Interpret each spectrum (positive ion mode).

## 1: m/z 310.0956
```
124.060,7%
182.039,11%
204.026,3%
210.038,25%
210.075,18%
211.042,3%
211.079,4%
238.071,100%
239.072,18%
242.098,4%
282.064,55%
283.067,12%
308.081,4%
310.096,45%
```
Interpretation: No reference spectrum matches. Ranked ion formulas (unconfirmed): C11H20NO7S+ 0.10. Losses from the precursor: C2H4 to 282.064. Retention time: 0.3 min.

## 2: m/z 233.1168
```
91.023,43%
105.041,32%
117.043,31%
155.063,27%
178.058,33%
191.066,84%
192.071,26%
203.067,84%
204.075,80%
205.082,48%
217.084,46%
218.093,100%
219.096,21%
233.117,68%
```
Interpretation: Tentative composition C14H17O3+. This spectrum alone may not be enough to confirm it. Much of the strong signal is not assigned to this ion. Retention time: 0.4 min.

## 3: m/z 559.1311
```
91.027,9% = C3H4N2Na+
223.050,9%
225.038,5%
226.027,6%
284.997,6%
299.051,5%
358.058,5%
557.439,9%
559.128,100% = precursor
```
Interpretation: Tentative composition C26H25ClN6NaO3S+. A better scan would help confirm this. (p = 0.73). Retention time: 5.0 min.
Possible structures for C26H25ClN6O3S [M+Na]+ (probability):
- N#CCCN(C1CCCC1)S(=O)(=O)c1ccc(Nc2ncc3c(n2)-c2ccc(Cl)cc2NC(=O)C3)cc1 (0.08)
- [C-]#[N+]CCN(C1CCCC1)S(=O)(=O)c1ccc(Nc2ncc3c(n2)-c2ccc(Cl)cc2NC(=O)C3)cc1 (0.03)
- none of these (0.89)

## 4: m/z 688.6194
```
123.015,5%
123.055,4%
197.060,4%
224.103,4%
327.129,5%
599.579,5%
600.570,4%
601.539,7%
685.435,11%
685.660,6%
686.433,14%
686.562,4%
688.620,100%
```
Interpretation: Reads as inorganic or metal-containing ion. A better scan would help confirm this. (p = 0.78). Retention time: 5.2 min.

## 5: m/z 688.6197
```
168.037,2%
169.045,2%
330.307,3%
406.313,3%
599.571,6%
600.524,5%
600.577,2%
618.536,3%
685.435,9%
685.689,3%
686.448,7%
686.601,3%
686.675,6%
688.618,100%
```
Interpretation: Reads as inorganic or metal-containing ion. A better scan would help confirm this. (p = 0.78). Retention time: 5.8 min.

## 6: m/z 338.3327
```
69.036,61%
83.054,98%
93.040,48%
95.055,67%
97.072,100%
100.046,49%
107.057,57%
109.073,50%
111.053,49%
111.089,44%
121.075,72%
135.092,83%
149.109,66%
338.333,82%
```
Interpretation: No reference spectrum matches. No confident formula. Fragments with one fitting formula: 135.092 C8H11N2+. Retention time: 5.8 min.

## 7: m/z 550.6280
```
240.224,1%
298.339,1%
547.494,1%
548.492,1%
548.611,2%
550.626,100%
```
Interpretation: Tentative composition C38H80N+. Retention time: 6.0 min.

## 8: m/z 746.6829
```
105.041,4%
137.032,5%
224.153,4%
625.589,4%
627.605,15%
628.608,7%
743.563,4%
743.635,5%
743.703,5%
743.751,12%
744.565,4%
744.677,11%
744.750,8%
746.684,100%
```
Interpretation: Tentative composition C51H88NO2+. Retention time: 6.1 min.

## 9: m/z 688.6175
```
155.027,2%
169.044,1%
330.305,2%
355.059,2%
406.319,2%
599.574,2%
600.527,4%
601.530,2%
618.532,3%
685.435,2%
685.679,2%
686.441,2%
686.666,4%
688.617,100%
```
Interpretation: Reads as inorganic or metal-containing ion. A better scan would help confirm this. (p = 0.73). Retention time: 6.3 min.

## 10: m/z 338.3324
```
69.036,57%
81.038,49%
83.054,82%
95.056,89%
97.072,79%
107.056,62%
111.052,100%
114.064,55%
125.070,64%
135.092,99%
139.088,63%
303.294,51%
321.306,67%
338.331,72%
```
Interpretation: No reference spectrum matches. No confident formula. Losses from the precursor: NH3 to 321.306, H2O + NH3 to 303.294. Fragments with one fitting formula: 135.092 C8H11N2+. Retention time: 6.5 min.

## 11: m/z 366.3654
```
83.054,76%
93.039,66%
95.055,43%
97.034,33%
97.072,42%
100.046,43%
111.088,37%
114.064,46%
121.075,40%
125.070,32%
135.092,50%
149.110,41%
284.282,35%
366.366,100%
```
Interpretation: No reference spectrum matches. No confident formula. Fragments with one fitting formula: 135.092 C8H11N2+. Retention time: 6.5 min.

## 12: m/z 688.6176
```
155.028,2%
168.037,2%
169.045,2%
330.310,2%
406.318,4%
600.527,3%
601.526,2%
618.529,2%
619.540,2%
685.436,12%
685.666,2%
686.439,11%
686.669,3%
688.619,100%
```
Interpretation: Reads as inorganic or metal-containing ion. A better scan would help confirm this. (p = 0.65). Retention time: 7.5 min.

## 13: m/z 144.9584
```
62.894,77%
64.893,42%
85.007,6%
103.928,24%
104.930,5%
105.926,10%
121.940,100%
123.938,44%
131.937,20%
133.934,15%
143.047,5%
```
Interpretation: Reads as inorganic or metal-containing ion. (p = 0.80). Retention time: 7.7 min.

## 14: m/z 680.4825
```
105.041,4%
439.199,20%
440.201,7%
495.263,100%
496.267,29%
551.328,91% = C34H48O4P+
552.330,31%
553.340,6%
607.393,76% = C38H56O4P+
608.393,38%
609.395,7%
663.452,46% = C42H64O4P+
664.459,27% = C42H65O4P+•
665.464,6%
```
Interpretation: Tentative composition C42H67NO4P+. Likely class: Organic phosphoric acids and derivatives. (p = 0.86). Retention time: 8.0 min.

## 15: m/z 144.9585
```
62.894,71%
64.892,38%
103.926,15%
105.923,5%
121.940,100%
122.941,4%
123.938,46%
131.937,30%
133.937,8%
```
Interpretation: Reads as inorganic or metal-containing ion. (p = 0.80). Retention time: 8.3 min.

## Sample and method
MS platform: impact HD
This injection: run type: pooled QC
Study: Moorena bouillonii extracts
MassIVE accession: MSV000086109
